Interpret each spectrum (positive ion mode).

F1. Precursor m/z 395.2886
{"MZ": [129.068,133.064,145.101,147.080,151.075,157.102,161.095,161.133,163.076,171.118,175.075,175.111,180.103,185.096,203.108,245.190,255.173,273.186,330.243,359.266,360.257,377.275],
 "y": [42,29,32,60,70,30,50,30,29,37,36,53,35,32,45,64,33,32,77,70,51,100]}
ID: Neutral losses: H2O to 377.275, 2 H2O to 359.266. Observed at 6.3 min.

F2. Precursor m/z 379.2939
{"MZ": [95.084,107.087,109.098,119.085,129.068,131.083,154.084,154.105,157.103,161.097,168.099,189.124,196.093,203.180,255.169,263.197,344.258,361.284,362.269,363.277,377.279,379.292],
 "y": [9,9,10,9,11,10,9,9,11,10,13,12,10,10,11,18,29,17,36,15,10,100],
 "assignment": ["C7H11+","C8H11+","","C9H11+","C5H9N2O2+","C5H11N2O2+","","","C12H13+","C11H13O+","","C8H17N2O3+","","C15H23+","C13H23N2O3+","","C22H34NO2+ (H2O + NH3 lost)","C22H37N2O2+ (H2O lost)","C22H36NO3+ (NH3 lost)","","",""]}
ID: Ion formula probably C22H39N2O3+. A better scan would help confirm this. Observed at 6.3 min.

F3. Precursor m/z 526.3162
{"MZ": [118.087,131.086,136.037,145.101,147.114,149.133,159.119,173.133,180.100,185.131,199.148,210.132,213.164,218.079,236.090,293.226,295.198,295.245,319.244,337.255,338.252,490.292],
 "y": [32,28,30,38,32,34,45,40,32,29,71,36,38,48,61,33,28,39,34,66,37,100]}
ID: Neutral losses: 2 H2O to 490.292. Fragments with one fitting formula: 131.086 C10H11+, 118.087 C5H12NO2+. Formula candidates: C31H44NO6+ 0.10. Observed at 6.6 min.

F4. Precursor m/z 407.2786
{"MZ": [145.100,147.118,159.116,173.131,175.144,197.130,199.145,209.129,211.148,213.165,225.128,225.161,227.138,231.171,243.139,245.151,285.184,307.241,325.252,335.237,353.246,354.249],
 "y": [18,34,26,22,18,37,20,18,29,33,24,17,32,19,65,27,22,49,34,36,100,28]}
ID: Ion formula C24H39O5+; adduct and structure open. A better scan would help confirm this. Observed at 6.6 min.

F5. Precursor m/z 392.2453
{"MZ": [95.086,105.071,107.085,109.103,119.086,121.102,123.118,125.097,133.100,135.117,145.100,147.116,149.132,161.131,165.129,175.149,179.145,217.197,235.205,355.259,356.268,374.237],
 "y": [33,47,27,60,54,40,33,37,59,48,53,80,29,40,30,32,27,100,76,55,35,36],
 "assignment": ["C7H11+","C8H9+","C8H11+","C8H13+","C9H11+","C9H13+","C9H15+","C8H13O+","C10H13+","C10H15+","C11H13+","C11H15+","C11H17+","","C11H17O+","C13H19+","C12H19O+","C16H25+","C16H27O+","","","C22H32NO4+ (H2O lost)"]}
ID: Ion formula probably C22H34NO5+. Observed at 6.5 min.

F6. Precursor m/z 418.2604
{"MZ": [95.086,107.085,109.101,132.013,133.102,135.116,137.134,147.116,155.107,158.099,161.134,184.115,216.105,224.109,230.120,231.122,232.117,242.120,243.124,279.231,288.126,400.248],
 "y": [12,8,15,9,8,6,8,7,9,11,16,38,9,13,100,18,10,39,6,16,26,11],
 "assignment": ["C7H11+","C8H11+","C8H13+","C4H6NO2S+","C10H13+","C10H15+","C10H17+","C11H15+","C9H15O2+","C8H16NS+","C12H17+","C10H18NS+","C10H18NO2S+","","C11H20NO2S+","","C10H18NO5+","C12H20NO2S+","","C18H31O2+","C13H22NO4S+",""]}
ID: Ion formula probably C21H40NO5S+. A better scan would help confirm this. Observed at 6.6 min.

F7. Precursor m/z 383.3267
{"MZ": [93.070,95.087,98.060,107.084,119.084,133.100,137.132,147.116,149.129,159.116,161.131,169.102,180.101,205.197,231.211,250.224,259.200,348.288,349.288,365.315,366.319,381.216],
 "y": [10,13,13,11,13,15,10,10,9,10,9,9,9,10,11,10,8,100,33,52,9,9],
 "assignment": ["C7H9+","C7H11+","C5H8NO+","","C9H11+","C10H13+","C10H17+","C11H15+","C6H17N2O2+","C12H15+","","C13H13+","C10H14NO2+","C15H25+","","","C13H27N2O3+","C22H38NO2+ (H2O + NH3 lost)","C21H37N2O2+ (CH6O lost)","C22H41N2O2+ (H2O lost)","",""]}
ID: Ion formula probably C22H43N2O3+. A better scan would help confirm this. Observed at 6.6 min.

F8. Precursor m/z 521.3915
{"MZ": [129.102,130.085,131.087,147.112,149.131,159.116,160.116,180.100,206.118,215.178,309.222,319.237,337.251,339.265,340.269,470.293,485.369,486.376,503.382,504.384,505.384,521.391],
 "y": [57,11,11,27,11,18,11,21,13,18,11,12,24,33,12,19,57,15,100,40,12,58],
 "assignment": ["C6H13N2O+","C6H12NO2+","C10H11+","C6H15N2O2+","","C12H15+","","","C12H16NO2+","","","C19H31N2O2+","C19H33N2O3+","C19H35N2O3+","","","","","C30H51N2O4+ (H2O lost)","","","precursor"]}
ID: Ion formula probably C30H53N2O5+. A better scan would help confirm this. Observed at 6.3 min.
Ranked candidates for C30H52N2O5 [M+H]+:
  Lys-CDCA, CC(CCC(=O)NC(CCCCN)C(=O)O)C1CCC2C3C(O)CC4CC(O)CCC4(C)C3CCC12C (6%)
  CC(CCC(=O)NCCCCC(N)C(=O)O)C1CCC2C3CCC4CC(O)CCC4(C)C3CC(O)C12C (5%)
  CC(CCC(=O)NCCCCC(N)C(=O)O)C1CCC2C3C(O)CC4CC(O)CCC4(C)C3CCC12C (in silico) (4%)
  none of these (85%)

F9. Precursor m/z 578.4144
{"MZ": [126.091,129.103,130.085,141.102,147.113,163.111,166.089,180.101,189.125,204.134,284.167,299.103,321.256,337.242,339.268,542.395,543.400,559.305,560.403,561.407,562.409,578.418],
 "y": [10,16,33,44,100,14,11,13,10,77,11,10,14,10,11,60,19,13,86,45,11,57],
 "assignment": ["C7H12NO+","C6H13N2O+","C6H12NO2+","C7H13N2O+","C6H15N2O2+","","C9H12NO2+","C10H14NO2+","C8H17N2O3+","C8H18N3O3+","C18H22NO2+","C16H15N2O4+","C19H33N2O2+","C20H33O4+","","C32H52N3O4+ (2 H2O lost)","","","C32H54N3O5+ (H2O lost)","","","precursor"]}
ID: Tentatively CC(CCC(=O)NCC(=O)NC(CCCCN)C(=O)O)C1CCC2C3CCC4CC(O)CCC4(C)C3CC(O)C12C or a related isomer (C32H55N3O6, [M+H]+). Observed at 6.3 min.
Ranked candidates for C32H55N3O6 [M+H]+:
  CC(CCC(=O)NCC(=O)NC(CCCCN)C(=O)O)C1CCC2C3CCC4CC(O)CCC4(C)C3CC(O)C12C (40%)
  none of these (60%)

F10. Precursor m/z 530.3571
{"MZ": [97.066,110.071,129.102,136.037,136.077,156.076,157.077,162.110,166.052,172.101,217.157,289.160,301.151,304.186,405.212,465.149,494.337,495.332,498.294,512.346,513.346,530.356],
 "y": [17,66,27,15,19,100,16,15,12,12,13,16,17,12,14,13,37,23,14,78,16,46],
 "assignment": ["C6H9O+","C5H8N3+","C6H13N2O+","","C8H10NO+","C6H10N3O2+","","","C8H8NO3+","","","C21H21O+","","C13H26N3O5+","","","C30H44N3O3+ (2 H2O lost)","","","C30H46N3O4+ (H2O lost)","","precursor"]}
ID: Tentatively His-CDCA, CC(CCC(=O)NC(Cc1cnc[nH]1)C(=O)O)C1CCC2C3C(O)CC4CC(O)CCC4(C)C3CCC12C or a related isomer (C30H47N3O5, [M+H]+). A better scan would help confirm this. Observed at 6.3 min.
Ranked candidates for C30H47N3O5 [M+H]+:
  His-CDCA, CC(CCC(=O)NC(Cc1cnc[nH]1)C(=O)O)C1CCC2C3C(O)CC4CC(O)CCC4(C)C3CCC12C (9%)
  His-DCA, CC(CCC(=O)NC(Cc1cnc[nH]1)C(=O)O)C1CCC2C3CCC4CC(O)CCC4(C)C3CC(O)C12C (6%)
  none of these (85%)

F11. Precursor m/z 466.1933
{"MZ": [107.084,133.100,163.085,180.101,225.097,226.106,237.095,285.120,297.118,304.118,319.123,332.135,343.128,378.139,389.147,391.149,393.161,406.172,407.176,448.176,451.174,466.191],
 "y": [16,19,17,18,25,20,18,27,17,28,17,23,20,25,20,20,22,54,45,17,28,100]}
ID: Neutral losses: C2H4O2 to 406.172. Formula candidates: C19H32NO12+ 0.48. Observed at 6.2 min.

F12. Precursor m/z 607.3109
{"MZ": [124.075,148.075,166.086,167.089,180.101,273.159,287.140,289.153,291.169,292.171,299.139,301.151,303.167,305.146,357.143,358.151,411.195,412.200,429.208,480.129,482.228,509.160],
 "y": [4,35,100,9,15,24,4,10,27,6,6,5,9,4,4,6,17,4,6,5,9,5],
 "assignment": ["","","C9H12NO2+","","","","C16H19N2O3+","","","","","C12H21N4O5+","C12H23N4O5+","C11H21N4O6+","","","","","","","C26H32N3O6+",""]}
ID: Ion C33H43N4O7+, likely [M+H]+ of C33H42N4O7; structure open. A better scan would help confirm this. Observed at 6.4 min.

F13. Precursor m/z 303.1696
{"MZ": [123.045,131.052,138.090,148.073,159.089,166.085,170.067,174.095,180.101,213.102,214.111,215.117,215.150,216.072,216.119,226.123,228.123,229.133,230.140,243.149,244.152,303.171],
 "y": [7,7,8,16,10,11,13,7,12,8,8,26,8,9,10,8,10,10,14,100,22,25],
 "assignment": ["C7H7O2+","","C8H12NO+","","","C9H12NO2+","","","C10H14NO2+","C13H13N2O+ (C4H10O2 lost)","","C13H15N2O+ (C4H8O2 lost)","","","","C15H16NO+ (C2H7NO2 lost)","","C14H17N2O+ (C3H6O2 lost)","","C15H19N2O+ (C2H4O2 lost)","","precursor"]}
ID: Ion formula probably C17H23N2O3+. A better scan would help confirm this. Observed at 6.5 min.

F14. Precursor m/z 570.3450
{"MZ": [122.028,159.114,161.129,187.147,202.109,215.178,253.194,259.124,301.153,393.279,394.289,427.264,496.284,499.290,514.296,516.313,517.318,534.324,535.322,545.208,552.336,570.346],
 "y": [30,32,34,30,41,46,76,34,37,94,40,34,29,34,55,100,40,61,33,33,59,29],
 "assignment": ["","","","C14H19+","C9H16NO4+","C16H23+","C19H25+","","","C27H37O2+","","C30H35O2+","","C33H39O4+ (H9NO3 lost)","","C33H42NO4+ (3 H2O lost)","","C33H44NO5+ (2 H2O lost)","","","C33H46NO6+ (H2O lost)","precursor"]}
ID: Ion formula probably C33H48NO7+. A better scan would help confirm this. Observed at 6.5 min.

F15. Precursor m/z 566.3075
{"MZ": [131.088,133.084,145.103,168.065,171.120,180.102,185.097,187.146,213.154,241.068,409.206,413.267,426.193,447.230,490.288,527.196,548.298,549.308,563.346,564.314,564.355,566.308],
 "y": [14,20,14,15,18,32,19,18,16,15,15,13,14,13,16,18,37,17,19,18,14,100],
 "assignment": ["","","C11H13+","","","","C13H13O+","","","","C25H29O5+","","","","","","C31H43NNaO6+ (H2O lost)","","","","","precursor"]}
ID: Ion formula probably C31H45NNaO7+. Another ion of the same compound would help confirm this. Observed at 6.6 min.

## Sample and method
Listed for the study as a whole: Homo sapiens, Rattus norvegicus
Mass spectrometer: maXis
Preparation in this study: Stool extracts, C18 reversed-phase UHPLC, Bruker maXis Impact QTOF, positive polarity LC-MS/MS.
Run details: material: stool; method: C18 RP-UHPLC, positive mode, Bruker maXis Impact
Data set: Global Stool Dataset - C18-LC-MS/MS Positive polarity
Tags: Stool
